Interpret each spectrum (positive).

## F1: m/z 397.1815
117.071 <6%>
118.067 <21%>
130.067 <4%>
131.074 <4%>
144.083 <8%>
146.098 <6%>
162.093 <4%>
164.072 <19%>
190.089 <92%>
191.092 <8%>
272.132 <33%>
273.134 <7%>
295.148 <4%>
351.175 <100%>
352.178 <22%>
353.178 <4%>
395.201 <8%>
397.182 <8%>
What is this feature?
Tentative composition C20H29O8+. The call may need more than this one scan. Much of the strong signal is not assigned to this ion. Eluted at 274 s.

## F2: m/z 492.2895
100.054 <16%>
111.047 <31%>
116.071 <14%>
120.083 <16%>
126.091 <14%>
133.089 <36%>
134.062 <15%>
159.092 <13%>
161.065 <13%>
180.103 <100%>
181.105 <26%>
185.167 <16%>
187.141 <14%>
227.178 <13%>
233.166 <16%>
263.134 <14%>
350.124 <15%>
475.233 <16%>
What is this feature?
Small ions: 116.071 C5H10NO2+. Eluted at 291 s.

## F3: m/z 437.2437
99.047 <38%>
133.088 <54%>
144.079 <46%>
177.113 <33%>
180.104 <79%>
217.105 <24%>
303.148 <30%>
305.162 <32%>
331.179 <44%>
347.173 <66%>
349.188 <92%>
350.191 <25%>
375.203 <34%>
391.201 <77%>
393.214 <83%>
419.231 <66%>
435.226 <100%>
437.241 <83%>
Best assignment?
Mass differences fit H2O to 419.231, C2H6O to 391.201. Eluted at 276 s.

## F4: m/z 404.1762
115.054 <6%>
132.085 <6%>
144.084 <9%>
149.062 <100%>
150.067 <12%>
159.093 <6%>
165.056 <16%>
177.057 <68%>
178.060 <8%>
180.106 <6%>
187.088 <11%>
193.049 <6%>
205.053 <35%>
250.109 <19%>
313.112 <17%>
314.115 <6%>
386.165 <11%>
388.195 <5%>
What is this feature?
Mass differences fit H2O to 386.165, C3H9NO2 to 313.112. Small ions: 115.054 C9H7+. Eluted at 255 s.

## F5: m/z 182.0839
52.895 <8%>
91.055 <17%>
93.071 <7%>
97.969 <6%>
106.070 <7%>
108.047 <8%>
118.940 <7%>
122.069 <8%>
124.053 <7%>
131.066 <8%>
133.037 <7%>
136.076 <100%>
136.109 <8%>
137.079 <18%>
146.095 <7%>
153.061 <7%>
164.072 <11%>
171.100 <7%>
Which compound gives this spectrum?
Tentative composition C6H16NO3S+. May be an in-source fragment. Eluted at 254 s.

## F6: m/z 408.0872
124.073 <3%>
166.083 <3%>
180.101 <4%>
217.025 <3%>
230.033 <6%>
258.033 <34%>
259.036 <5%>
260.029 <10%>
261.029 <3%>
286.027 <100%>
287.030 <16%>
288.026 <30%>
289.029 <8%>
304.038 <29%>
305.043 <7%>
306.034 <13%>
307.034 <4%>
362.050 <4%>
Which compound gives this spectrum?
C19H19ClNO7+; most likely C19H18ClNO7 as [M+H]+. No structure assigned. Likely class: Benzene and substituted derivatives. Eluted at 294 s.
Fragment ions: m/z 304.038 C15H11ClNO4+ loss of C4H8O3; m/z 288.026 C11H11ClNO6+ loss of C8H8O; m/z 286.027 C15H9ClNO3+ loss of C4H10O4; m/z 260.029 C10H11ClNO5+ loss of C9H8O2; m/z 258.033 C14H9ClNO2+ loss of C5H10O5; m/z 180.101 C10H14NO2+
Ranked candidates for C19H18ClNO7 [M+H]+: 50% CCOC(=O)c1c(COCC(=O)O)nc(C)c(C(=O)O)c1-c1ccccc1Cl; 50% none of these

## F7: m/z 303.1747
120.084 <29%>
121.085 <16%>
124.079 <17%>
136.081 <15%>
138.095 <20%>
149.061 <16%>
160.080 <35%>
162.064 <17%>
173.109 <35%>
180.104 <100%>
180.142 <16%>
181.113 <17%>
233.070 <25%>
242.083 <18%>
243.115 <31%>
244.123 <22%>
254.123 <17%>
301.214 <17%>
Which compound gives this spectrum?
Small ions: 121.085 C5H13O3+. Eluted at 257 s.

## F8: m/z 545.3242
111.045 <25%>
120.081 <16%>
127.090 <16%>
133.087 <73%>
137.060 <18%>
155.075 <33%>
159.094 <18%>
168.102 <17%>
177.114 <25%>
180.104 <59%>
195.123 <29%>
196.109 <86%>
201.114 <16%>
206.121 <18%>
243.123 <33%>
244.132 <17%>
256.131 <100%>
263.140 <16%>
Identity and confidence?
Small ions: 120.081 C8H10N+, 111.045 C6H7O2+. Eluted at 282 s.

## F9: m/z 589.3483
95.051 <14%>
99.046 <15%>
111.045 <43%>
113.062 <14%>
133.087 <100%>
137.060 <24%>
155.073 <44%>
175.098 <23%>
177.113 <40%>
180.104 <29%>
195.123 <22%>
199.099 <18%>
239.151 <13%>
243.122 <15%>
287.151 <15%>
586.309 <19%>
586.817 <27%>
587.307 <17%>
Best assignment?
Small ions: 111.045 C6H7O2+. Eluted at 287 s.

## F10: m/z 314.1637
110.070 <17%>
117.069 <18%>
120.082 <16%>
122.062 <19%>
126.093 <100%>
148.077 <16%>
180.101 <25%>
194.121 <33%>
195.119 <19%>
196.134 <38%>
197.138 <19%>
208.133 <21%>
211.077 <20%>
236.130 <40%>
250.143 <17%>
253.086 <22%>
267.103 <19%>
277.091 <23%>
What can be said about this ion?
Small ions: 120.082 C8H10N+, 117.069 C9H9+. Eluted at 269 s.

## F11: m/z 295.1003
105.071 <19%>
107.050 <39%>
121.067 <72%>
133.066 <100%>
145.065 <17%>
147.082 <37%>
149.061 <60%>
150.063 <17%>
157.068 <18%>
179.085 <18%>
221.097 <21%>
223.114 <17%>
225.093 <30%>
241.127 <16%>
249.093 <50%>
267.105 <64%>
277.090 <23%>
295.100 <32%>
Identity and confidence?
Mass differences fit H2O to 277.090, CO to 267.105, CH2O2 to 249.093. Small ions: 105.071 C8H9+. Eluted at 283 s.

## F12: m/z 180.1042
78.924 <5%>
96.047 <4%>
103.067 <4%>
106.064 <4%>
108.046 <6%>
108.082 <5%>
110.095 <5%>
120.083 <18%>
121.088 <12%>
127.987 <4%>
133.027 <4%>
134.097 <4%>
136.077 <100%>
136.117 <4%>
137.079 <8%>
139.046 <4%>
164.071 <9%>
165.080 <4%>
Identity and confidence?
Tentative composition C7H18NO2S+. May be an in-source fragment. Much of the strong signal is not assigned to this ion. Eluted at 280 s.

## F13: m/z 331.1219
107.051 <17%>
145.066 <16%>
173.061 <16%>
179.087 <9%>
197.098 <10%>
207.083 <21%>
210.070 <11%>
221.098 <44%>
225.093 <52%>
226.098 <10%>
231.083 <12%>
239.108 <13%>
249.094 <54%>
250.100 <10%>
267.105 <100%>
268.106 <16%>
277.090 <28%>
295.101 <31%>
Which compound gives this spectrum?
Mass differences fit 2 H2O to 295.101, 3 H2O to 277.090, CH2O2 + H2O to 267.105. Candidate ion formulas, none certain: C16H19N4O2S+, score 0.49. Eluted at 284 s.

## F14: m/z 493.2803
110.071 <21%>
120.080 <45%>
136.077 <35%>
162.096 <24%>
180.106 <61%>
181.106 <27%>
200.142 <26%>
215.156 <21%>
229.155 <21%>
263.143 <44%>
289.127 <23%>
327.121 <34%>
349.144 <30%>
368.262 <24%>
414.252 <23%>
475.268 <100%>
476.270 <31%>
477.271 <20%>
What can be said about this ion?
Mass differences fit H2O to 475.268. Small ions: 120.080 C8H10N+. Eluted at 257 s.

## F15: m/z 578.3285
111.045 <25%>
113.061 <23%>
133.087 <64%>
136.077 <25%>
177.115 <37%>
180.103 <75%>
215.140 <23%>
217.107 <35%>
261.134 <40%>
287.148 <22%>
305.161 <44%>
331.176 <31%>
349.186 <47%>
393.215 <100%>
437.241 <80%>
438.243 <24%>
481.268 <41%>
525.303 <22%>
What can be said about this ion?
Small ions: 136.077 C8H10NO+, 111.045 C6H7O2+. Eluted at 285 s.

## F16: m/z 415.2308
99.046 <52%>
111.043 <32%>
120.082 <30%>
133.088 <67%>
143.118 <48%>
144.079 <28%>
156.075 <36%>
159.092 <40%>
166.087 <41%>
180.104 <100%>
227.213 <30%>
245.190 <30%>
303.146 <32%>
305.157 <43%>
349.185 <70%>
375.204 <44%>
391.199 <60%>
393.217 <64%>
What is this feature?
No confident match or formula. Eluted at 271 s.

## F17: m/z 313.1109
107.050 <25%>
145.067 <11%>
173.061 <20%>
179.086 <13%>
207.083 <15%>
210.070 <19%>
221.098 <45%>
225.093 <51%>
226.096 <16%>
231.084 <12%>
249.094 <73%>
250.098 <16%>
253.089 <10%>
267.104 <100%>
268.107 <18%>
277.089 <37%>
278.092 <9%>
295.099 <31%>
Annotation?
Mass differences fit H2O to 295.099, 2 H2O to 277.089, CH2O2 to 267.104, CH2O2 + H2O to 249.094. Small ions: 107.050 C7H7O+. Eluted at 284 s.

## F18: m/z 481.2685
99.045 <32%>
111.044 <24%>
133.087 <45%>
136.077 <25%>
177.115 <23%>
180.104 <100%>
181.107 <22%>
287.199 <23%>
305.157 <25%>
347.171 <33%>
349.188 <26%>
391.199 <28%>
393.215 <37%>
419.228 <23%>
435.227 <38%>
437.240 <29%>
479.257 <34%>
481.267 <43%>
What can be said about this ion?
Mass differences fit C2H6O to 435.227. Small ions: 136.077 C8H10NO+, 99.045 C5H7O2+. Eluted at 286 s.

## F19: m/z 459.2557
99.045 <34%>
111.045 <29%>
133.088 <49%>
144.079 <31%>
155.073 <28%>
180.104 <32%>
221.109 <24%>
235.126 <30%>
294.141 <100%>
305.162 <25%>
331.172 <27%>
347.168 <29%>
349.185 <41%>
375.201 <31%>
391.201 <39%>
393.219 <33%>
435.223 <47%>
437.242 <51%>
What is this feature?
Small ions: 111.045 C6H7O2+, 99.045 C5H7O2+. Eluted at 281 s.

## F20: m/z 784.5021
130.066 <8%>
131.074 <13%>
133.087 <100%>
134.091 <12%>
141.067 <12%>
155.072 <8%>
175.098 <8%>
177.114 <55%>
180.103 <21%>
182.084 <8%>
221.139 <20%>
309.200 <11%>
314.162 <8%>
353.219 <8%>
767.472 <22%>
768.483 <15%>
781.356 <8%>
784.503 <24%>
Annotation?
Mass differences fit NH3 to 767.472. Eluted at 273 s.

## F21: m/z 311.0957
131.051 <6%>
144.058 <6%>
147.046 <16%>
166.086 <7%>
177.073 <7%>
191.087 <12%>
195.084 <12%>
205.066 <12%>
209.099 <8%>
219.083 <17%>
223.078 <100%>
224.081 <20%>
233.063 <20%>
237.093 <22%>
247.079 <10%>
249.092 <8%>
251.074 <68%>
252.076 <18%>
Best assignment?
Mass differences fit C2H4O2 to 251.074, C2H2O3 to 237.093. Candidate ion formulas, none certain: C16H15N4OS+, score 0.26. Eluted at 275 s.

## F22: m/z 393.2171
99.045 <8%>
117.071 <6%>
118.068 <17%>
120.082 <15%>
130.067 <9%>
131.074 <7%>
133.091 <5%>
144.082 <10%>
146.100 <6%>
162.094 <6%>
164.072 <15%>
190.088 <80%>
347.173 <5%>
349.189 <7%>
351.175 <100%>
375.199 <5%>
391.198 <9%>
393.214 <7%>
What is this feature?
Small ions: 117.071 C9H9+, 99.045 C5H7O2+. Eluted at 265 s.

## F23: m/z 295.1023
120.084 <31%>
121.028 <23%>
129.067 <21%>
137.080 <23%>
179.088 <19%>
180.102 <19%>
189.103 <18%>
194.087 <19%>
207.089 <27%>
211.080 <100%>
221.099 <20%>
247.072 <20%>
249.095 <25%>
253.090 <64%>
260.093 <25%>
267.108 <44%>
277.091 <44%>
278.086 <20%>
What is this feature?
Mass differences fit H2O to 277.091, CO to 267.108, C2H2O to 253.090. Eluted at 262 s.

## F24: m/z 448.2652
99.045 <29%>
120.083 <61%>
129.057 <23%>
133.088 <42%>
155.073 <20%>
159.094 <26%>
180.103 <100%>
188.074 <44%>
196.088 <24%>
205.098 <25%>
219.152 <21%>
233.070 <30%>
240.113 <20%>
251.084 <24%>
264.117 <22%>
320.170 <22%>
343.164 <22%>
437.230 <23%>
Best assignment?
Small ions: 99.045 C5H7O2+. Eluted at 282 s.

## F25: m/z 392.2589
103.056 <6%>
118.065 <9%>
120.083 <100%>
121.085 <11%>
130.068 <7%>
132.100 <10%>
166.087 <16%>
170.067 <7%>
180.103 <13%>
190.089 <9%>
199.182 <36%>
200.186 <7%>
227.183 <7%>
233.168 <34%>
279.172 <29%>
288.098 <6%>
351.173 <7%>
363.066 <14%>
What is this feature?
Small ions: 118.065 C8H8N+. Eluted at 270 s.

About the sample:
Listed for the study as a whole: Homo sapiens, Rattus norvegicus
MS platform: maXis
Preparation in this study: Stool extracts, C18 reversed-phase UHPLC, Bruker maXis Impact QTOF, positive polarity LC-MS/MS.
Material: stool
Method: C18 RP-UHPLC, positive mode, Bruker maXis Impact
Data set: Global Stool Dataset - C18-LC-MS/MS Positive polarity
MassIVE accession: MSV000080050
